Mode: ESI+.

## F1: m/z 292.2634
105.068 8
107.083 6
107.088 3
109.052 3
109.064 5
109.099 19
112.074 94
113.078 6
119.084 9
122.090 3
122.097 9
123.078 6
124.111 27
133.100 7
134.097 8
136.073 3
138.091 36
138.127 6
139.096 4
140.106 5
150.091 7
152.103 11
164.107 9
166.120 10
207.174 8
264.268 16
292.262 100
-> Ion C19H34NO+, likely [M+H]+ of C19H33NO; structure open. Retention 13.9 min.
Peak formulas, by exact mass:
- 105.068: C8H9+ (loss of C11H25NO)
- 109.064: C7H9O+ (loss of C12H25N)
- 112.074: C6H10NO+ (loss of C13H24)
- 119.084: C9H11+ (loss of C10H23NO)
- 122.097: C8H12N+ (loss of C11H22O)
- 124.111: C8H14N+ (loss of C11H20O)
- 133.100: C10H13+ (loss of C9H21NO)
- 134.097: C9H12N+ (loss of C10H22O)
- 138.091: C8H12NO+ (loss of C11H22)
- 138.127: C9H16N+ (loss of C10H18O)
- 140.106: C8H14NO+ (loss of C11H20)
- 150.091: C9H12NO+ (loss of C10H22)
- 164.107: C10H14NO+ (loss of C9H20)
- 166.120: C10H16NO+ (loss of C9H18)
- 207.174: C14H23O+ (loss of C5H11N)
- 264.268: C18H34N+ (loss of CO)
- 292.262: precursor

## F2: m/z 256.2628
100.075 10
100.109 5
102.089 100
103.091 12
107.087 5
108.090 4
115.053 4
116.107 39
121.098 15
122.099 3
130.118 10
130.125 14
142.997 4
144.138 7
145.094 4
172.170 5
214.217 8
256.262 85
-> By mass alone: 144.138 C8H18NO+, 116.107 C6H14NO+. No formula scored well. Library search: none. Retention 13.5 min.

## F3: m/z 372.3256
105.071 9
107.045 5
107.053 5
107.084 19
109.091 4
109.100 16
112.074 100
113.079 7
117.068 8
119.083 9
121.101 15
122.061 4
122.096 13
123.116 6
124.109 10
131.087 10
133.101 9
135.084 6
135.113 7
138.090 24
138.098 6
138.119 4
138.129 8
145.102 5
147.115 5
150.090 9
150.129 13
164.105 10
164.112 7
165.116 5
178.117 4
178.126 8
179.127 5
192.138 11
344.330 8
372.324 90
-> Ion formula probably C25H42NO+. Retention 13.2 min.
Peak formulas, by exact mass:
- 107.084: C8H11+
- 109.100: C8H13+
- 112.074: C6H10NO+
- 117.068: C9H9+
- 121.101: C9H13+
- 122.096: C8H12N+
- 123.116: C9H15+
- 133.101: C10H13+
- 138.090: C8H12NO+
- 145.102: C11H13+
- 147.115: C11H15+
- 150.090: C9H12NO+
- 164.105: C10H14NO+
- 192.138: C12H18NO+ (loss of C13H24)
- 344.330: C24H42N+ (loss of CO)
- 372.324: precursor

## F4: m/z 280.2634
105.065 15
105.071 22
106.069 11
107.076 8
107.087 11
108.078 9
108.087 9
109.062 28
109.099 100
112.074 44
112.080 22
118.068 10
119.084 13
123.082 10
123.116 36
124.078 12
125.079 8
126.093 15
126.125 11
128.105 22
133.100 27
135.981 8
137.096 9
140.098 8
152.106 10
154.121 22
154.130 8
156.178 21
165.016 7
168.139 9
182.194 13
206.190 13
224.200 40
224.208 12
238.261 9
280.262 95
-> Ion C18H34NO+, likely [M+H]+ of C18H33NO; structure open. Retention 13.1 min.
Peak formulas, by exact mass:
- 109.099: C8H13+ (loss of C10H21NO)
- 112.074: C6H10NO+ (loss of C12H24)
- 119.084: C9H11+ (loss of C9H23NO)
- 123.116: C9H15+ (loss of C9H19NO)
- 128.105: C7H14NO+ (loss of C11H20)
- 133.100: C10H13+ (loss of C8H21NO)
- 137.096: C9H13O+ (loss of C9H21N)
- 152.106: C9H14NO+ (loss of C9H20)
- 154.121: C9H16NO+ (loss of C9H18)
- 206.190: C14H24N+ (loss of C4H10O)
- 224.200: C14H26NO+ (loss of C4H8)
- 280.262: precursor

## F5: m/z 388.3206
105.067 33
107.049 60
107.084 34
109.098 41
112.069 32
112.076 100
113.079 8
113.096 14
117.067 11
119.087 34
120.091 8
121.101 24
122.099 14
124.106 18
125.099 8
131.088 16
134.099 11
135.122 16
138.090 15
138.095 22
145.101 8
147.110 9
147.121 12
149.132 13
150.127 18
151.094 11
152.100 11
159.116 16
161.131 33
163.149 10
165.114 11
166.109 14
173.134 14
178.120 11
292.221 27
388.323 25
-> Ion formula probably C25H42NO2+. Retention 13.3 min.

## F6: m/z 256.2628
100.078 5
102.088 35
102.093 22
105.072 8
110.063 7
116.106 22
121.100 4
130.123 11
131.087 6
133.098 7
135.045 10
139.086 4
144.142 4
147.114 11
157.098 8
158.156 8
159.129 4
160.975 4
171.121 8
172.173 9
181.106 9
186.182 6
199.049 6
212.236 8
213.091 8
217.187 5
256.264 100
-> Ion C16H34NO+, likely [M+H]+ of C16H33NO; structure open. Retention 13.5 min.

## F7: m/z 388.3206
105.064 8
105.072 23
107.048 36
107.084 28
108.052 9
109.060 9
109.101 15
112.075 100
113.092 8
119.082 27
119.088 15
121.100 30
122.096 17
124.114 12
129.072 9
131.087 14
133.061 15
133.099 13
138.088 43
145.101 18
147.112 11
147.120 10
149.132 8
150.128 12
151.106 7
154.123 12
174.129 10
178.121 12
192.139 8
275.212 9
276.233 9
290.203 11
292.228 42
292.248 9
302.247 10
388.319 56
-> Ion formula probably C25H42NO2+. Retention 13.3 min.
Peak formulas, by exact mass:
- 107.048: C7H7O+
- 107.084: C8H11+
- 109.101: C8H13+
- 112.075: C6H10NO+
- 121.100: C9H13+
- 122.096: C8H12N+
- 145.101: C11H13+
- 149.132: C11H17+
- 150.128: C10H16N+
- 178.121: C11H16NO+
- 292.228: C18H30NO2+ (loss of C7H12)
- 302.247: C20H32NO+ (loss of C5H10O)
- 388.319: precursor

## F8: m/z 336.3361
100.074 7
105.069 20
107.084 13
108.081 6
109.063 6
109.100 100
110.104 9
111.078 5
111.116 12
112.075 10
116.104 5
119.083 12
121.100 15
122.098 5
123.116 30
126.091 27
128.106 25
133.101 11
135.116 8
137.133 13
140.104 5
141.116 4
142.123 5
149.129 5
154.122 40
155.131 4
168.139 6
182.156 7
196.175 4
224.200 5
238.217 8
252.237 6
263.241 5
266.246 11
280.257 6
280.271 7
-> By mass alone: 137.133 C10H17+, 135.116 C10H15+, 133.101 C10H13+, 123.116 C9H15+, 111.116 C8H15+, 109.100 C8H13+, 108.081 C7H10N+. No formula scored well. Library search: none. Retention 14.8 min.

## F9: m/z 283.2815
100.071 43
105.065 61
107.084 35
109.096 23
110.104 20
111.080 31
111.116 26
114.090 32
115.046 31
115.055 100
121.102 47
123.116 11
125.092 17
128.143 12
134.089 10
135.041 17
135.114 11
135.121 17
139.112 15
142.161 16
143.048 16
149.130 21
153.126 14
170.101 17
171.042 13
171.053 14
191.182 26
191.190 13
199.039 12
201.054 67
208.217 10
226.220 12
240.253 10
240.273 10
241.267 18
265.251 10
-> Ion formula probably C18H36NO+. What was isolated is the M+1 isotope of that ion. Retention 13.8 min.

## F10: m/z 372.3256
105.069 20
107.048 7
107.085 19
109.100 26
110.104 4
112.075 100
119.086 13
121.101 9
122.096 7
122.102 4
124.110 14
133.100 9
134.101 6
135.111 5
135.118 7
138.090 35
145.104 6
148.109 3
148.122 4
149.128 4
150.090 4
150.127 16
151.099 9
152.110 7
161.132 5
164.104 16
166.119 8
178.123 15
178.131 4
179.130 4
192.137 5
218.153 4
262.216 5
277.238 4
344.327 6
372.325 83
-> Ion formula probably C25H42NO+. Retention 13.2 min.
Peak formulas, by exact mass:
- 105.069: C8H9+
- 107.048: C7H7O+
- 107.085: C8H11+
- 109.100: C8H13+
- 112.075: C6H10NO+
- 119.086: C9H11+
- 121.101: C9H13+
- 122.096: C8H12N+
- 124.110: C8H14N+
- 133.100: C10H13+
- 138.090: C8H12NO+
- 150.127: C10H16N+
- 161.132: C12H17+
- 178.123: C11H16NO+ (loss of C14H26)
- 192.137: C12H18NO+ (loss of C13H24)
- 262.216: C17H28NO+ (loss of C8H14)
- 344.327: C24H42N+ (loss of CO)
- 372.325: precursor

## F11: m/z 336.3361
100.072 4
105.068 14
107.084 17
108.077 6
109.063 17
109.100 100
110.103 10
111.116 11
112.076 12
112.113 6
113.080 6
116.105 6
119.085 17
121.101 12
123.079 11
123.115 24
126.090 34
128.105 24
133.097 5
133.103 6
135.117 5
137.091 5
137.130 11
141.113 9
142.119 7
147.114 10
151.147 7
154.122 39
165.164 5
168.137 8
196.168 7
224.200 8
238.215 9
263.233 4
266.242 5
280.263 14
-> By mass alone: 151.147 C11H19+, 135.117 C10H15+, 121.101 C9H13+, 119.085 C9H11+, 112.076 C6H10NO+, 111.116 C8H15+. No formula scored well. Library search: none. Retention 14.8 min.

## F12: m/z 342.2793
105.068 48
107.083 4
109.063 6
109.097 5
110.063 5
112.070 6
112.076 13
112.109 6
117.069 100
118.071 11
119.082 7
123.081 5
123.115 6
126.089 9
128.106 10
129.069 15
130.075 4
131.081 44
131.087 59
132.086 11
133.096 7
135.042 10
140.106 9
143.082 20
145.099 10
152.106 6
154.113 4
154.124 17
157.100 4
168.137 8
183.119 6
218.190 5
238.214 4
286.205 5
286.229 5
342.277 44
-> By mass alone: 133.096 C5H13N2O2+, 129.069 C10H9+, 112.076 C6H10NO+. No formula scored well. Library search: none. Retention 13.2 min.

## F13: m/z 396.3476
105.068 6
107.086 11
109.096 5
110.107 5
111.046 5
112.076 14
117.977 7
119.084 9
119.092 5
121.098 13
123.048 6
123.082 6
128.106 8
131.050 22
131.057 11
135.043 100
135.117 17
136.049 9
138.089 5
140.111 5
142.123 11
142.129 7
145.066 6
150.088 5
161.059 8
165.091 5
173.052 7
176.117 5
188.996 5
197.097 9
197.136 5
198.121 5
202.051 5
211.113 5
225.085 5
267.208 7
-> By mass alone: 142.123 C8H16NO+, 112.076 C6H10NO+. No formula scored well. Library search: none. Retention 13.0 min.

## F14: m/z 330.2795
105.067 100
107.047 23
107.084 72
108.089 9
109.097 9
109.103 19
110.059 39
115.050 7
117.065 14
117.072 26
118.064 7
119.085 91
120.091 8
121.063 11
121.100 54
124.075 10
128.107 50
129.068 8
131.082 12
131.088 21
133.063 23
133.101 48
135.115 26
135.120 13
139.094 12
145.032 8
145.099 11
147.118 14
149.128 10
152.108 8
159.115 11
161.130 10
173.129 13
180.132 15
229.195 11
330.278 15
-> Ion formula probably C22H36NO+. Retention 13.0 min.
Peak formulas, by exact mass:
- 107.047: C7H7O+
- 107.084: C8H11+
- 110.059: C6H8NO+
- 118.064: C8H8N+
- 119.085: C9H11+
- 121.100: C9H13+
- 124.075: C7H10NO+
- 128.107: C7H14NO+
- 129.068: C10H9+
- 133.063: C9H9O+ (loss of C13H27N)
- 133.101: C10H13+ (loss of C12H23NO)
- 135.115: C10H15+ (loss of C12H21NO)
- 145.099: C11H13+ (loss of C11H23NO)
- 159.115: C12H15+ (loss of C10H21NO)
- 161.130: C12H17+ (loss of C10H19NO)
- 229.195: C17H25+ (loss of C5H11NO)
- 330.278: precursor

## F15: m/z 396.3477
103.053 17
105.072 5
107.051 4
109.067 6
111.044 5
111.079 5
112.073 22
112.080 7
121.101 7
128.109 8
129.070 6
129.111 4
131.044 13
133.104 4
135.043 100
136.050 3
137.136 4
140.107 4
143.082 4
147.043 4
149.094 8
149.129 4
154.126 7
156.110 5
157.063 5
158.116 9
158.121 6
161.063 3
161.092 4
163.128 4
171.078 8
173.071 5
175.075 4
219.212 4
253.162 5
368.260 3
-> By mass alone: 129.070 C10H9+, 121.101 C9H13+. No formula scored well. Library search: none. Retention 13.0 min.

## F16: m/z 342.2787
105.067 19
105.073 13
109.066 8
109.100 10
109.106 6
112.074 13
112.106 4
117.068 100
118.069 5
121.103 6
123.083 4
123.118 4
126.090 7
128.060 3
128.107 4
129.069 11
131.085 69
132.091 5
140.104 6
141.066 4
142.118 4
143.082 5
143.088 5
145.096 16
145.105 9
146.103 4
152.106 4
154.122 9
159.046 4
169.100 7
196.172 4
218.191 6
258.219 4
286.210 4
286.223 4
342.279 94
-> Tentative formulas, best first: C23H36NO+ (score 0.75, explains 59%). The first would be C23H35NO as [M+H]+. Under C23H36NO+: fragment formulas: 169.100 C13H13+, 154.122 C9H16NO+, 131.085 C10H11+, 129.069 C10H9+, 128.107 C7H14NO+, 126.090 C7H12NO+, 117.068 C9H9+, 112.074 C6H10NO+, 109.100 C8H13+, 109.066 C7H9O+. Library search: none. Retention 13.2 min.

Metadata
Acquired on: Xevo G2 Q-Tof
Extract: methanol extract
Method: positive ion mode, Xevo G2 Q-TOF, C18 LC-MS/MS
Material: plant
Dataset: LC-MS/MS data from 337 Medicinal Plants listed in Korean Pharmacopeia
Tags: Medicinal plants, Korean Pharmacopeia, Specialized Metabolites
Accession: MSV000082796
